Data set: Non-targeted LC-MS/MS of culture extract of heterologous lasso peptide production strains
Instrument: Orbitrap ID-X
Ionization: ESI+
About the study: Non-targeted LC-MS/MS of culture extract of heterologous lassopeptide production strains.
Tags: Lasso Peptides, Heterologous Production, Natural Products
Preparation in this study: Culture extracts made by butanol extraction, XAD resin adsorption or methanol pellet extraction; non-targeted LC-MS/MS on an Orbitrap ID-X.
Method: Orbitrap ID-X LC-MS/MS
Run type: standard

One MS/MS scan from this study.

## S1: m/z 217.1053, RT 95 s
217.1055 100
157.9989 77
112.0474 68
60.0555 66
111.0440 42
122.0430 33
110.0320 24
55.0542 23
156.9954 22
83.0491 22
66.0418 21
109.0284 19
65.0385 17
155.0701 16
Low-mass fragments fit 83.0491 C5H7O+, 65.0385 C5H5+, 55.0542 C4H7+.
